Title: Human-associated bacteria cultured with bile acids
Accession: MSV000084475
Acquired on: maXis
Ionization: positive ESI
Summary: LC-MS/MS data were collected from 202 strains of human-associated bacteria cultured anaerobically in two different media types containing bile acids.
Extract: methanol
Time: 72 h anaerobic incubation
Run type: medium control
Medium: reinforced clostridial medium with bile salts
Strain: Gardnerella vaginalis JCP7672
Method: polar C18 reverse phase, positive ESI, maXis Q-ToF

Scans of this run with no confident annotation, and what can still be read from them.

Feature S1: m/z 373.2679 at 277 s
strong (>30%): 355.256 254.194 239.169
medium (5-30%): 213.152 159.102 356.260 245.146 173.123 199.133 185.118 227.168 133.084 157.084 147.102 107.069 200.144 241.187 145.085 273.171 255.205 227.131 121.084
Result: Neutral losses: H2O to 355.256. By mass alone: 159.102 C8H15O3+, 147.102 C7H15O3+.

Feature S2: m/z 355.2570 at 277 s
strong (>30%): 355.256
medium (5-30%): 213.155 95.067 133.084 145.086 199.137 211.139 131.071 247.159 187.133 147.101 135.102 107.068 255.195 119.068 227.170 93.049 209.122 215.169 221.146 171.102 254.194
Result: By mass alone: 135.102 C6H15O3+, 131.071 C6H11O3+.

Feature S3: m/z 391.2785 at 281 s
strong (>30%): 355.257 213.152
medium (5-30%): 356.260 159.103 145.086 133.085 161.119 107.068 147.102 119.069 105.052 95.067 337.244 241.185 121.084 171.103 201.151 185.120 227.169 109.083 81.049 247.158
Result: Neutral losses: 2 H2O to 355.257.

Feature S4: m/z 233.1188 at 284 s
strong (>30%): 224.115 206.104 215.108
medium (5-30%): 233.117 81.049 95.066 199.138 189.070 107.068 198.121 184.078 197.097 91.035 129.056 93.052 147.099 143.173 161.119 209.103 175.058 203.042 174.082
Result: Neutral losses: H2O to 215.108, 2 H2O to 197.097.

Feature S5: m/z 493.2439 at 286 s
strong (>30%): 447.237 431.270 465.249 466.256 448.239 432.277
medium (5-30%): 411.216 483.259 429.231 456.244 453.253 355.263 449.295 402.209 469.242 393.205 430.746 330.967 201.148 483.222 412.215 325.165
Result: Ion formula probably C27H33N4O5+. This scan alone may not settle the call.

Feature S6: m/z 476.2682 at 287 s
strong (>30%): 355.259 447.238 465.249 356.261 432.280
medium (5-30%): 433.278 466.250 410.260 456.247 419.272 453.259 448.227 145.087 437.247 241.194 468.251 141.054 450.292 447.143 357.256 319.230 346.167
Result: Neutral losses: CO2 to 432.280. By mass alone: 145.087 C7H13O3+.

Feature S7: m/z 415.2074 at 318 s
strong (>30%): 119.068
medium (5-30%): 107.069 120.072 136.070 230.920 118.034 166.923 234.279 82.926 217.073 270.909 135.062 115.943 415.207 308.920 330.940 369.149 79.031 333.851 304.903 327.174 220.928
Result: Ion formula probably C22H32NaO6+. This scan alone may not settle the call.

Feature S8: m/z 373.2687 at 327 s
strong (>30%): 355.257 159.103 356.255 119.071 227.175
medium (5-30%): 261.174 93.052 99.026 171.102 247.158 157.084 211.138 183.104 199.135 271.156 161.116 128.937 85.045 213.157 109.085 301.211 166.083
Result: Ion formula probably C19H37N2O5+. This scan alone may not settle the call.

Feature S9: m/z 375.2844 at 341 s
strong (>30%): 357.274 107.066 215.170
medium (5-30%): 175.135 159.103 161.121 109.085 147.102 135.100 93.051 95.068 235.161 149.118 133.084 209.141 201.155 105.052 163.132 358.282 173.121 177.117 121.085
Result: Neutral losses: H2O to 357.274. By mass alone: 163.132 C8H19O3+, 147.102 C7H15O3+.

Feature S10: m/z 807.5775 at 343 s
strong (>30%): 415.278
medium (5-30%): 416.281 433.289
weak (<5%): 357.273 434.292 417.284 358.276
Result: Ion formula probably C48H80NaO8+. This scan alone may not settle the call. Much of the strong signal is not assigned to this ion.

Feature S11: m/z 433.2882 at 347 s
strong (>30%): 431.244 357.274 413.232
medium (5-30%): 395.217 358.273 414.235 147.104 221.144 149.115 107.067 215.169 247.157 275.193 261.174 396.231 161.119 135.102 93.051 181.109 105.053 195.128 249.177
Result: By mass alone: 135.102 C6H15O3+.

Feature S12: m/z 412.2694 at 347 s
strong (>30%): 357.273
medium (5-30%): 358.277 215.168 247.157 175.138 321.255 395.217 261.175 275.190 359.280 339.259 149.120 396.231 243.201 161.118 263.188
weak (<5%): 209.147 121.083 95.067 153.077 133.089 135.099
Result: Ion formula probably C22H38NO6+. This scan alone may not settle the call. Much of the strong signal is not assigned to this ion.

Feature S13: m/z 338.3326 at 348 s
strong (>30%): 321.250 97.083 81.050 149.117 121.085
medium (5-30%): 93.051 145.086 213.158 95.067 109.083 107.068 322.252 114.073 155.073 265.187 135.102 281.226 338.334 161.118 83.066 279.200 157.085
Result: By mass alone: 135.102 C6H15O3+.

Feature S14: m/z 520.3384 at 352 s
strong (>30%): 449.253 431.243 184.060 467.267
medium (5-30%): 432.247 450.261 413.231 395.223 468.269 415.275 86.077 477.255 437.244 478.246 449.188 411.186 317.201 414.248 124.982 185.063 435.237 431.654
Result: Tentatively the lipid LPC 18:2 (C26H50NO7P, [M+H]+). This scan alone may not settle the call. Estimated probability 0.50.
Annotated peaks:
184.060: C8H10NO4+
431.243: C21H38NO6P+•
450.261: C21H41NO7P+

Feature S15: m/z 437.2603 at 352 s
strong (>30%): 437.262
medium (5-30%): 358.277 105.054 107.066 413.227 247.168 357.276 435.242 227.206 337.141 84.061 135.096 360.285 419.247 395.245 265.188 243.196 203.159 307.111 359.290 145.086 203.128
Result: By mass alone: 145.086 C7H13O3+, 105.054 C4H9O3+.

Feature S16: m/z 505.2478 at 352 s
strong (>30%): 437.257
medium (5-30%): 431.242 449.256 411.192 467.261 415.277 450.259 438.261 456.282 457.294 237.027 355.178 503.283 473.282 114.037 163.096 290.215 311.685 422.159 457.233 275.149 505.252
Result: Likely Velusetrag, CC(C)n1c(=O)c(C(=O)NC2CC3CCC(C2)N3CC(O)CN(C)S(C)(=O)=O)cc2ccccc21 (C25H36N4O5S, [M+H]+). Estimated probability 0.74.
Annotated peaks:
114.037: C5H8NS+
163.096: C7H15O4+
237.027: C5H9N4O5S+
275.149: C14H19N4O2+
290.215: C15H32NO2S+
355.178: C19H23N4O3+
411.192: C23H27N2O5+
431.242: C23H33N3O5+•
449.256: C23H37N4O3S+
505.252: precursor
Possible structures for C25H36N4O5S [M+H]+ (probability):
0.74 Velusetrag, CC(C)n1c(=O)c(C(=O)NC2CC3CCC(C2)N3CC(O)CN(C)S(C)(=O)=O)cc2ccccc21
0.26 none of these

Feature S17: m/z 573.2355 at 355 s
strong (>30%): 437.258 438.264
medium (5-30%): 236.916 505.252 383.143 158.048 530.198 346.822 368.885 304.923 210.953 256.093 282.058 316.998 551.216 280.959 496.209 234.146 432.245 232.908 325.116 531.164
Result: Ion formula probably C26H38N4NaO7S+. Another ion of the same compound would help confirm this. Estimated probability 0.72.

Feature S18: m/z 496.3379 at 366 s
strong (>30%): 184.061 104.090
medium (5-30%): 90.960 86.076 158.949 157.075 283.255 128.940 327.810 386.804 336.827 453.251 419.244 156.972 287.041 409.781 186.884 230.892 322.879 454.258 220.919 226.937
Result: Ion formula probably C24H51NO7P+. This scan alone may not settle the call.

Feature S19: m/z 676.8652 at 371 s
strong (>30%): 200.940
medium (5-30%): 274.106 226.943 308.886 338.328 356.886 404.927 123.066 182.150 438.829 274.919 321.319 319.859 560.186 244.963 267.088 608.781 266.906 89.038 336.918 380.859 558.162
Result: Likely inorganic or metal-containing ion. Estimated probability 0.65.

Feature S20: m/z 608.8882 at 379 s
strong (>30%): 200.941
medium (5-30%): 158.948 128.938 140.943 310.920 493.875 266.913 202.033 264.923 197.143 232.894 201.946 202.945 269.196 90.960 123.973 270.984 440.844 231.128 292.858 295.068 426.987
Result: Likely inorganic or metal-containing ion. Estimated probability 0.65.

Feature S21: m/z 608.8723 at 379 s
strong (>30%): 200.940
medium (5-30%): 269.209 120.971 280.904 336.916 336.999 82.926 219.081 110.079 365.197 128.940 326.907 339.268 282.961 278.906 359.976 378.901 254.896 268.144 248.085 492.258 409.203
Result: Likely inorganic or metal-containing ion. This scan alone may not settle the call. Estimated probability 0.63.

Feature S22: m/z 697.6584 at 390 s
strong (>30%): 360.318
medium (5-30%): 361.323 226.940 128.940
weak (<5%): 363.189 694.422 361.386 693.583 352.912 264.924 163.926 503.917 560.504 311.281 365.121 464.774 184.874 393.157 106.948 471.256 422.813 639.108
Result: The ion is C44H86N2NaO2+. This scan alone may not settle the call. Much of the strong signal is not assigned to this ion.
